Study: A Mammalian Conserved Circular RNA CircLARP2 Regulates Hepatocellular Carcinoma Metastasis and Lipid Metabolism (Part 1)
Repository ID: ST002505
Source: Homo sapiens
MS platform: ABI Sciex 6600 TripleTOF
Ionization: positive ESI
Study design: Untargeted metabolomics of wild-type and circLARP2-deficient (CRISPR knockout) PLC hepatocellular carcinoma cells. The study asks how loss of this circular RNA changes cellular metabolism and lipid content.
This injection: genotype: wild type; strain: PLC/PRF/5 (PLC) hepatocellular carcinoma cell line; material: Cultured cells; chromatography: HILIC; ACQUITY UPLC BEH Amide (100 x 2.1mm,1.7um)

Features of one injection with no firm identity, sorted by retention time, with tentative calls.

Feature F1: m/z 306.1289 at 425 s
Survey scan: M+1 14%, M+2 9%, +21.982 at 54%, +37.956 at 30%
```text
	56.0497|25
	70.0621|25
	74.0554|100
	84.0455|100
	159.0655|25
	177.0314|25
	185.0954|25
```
Composition C11H20N3O7+; not identified further. This scan alone may not settle the call.

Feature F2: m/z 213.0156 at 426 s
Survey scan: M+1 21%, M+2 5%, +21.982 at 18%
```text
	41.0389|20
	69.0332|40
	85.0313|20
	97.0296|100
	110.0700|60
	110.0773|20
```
Fragments with one fitting formula: 41.0389 C3H5+. No formula scored well. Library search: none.

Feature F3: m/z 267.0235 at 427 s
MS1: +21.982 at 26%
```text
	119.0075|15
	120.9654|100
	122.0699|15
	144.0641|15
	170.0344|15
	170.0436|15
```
Tentative composition C6H13NaO8P+. Another ion of the same compound would help confirm this. Much of the strong signal is not assigned to this ion.

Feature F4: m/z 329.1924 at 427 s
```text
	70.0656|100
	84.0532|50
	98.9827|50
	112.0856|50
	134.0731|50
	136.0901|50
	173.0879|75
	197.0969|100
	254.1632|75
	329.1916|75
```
Fragments with one fitting formula: 70.0656 C4H8N+. Often a marker: 70.0656 (proline immonium); isomers are possible. No formula scored well. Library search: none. The spectrum may be mixed.

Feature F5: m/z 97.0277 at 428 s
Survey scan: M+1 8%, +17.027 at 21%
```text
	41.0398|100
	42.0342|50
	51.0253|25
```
Tentative composition C5H5O2+. This scan alone may not settle the call. (p = 0.90).
Fragment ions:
- 41.0398 C3H5+ loss of C2O2
Possible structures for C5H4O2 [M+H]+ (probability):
- Furfural, O=Cc1ccco1, p=0.26
- 2-Pyrone, O=c1cccco1, p=0.06
- 4-Pyrone, O=c1ccocc1, p=0.03
- none of these, p=0.65

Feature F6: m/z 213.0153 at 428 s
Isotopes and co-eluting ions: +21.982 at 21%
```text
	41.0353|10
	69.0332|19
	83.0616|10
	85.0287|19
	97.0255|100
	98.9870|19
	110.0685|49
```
Composition C5H10O7P+; not identified further. Much of the strong signal is not assigned to this ion.

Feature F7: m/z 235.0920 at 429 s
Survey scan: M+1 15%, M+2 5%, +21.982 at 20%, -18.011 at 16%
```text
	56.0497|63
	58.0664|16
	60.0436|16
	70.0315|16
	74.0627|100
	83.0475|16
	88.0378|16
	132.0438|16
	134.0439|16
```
Ion C8H15N2O6+, likely [M+H]+ of C8H14N2O6; structure open. Class: Carboxylic acids and derivatives. (p = 0.94).
Fragment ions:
- 56.0497 C3H6N+
- 58.0664 C3H8N+
- 60.0436 C2H6NO+
- 83.0475 C5H7O+
- 88.0378 C3H6NO2+
- 134.0439 C4H8NO4+
Possible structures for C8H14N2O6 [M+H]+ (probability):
- Thr-Asp, CC(O)C(N)C(=O)NC(CC(=O)O)C(=O)O, p=0.43
- none of these, p=0.57

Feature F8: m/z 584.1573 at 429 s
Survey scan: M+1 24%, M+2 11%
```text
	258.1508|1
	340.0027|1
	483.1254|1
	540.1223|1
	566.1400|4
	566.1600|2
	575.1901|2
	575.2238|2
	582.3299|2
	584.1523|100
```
Composition C20H35KNO16+; not identified further. Another ion of the same compound would help confirm this.
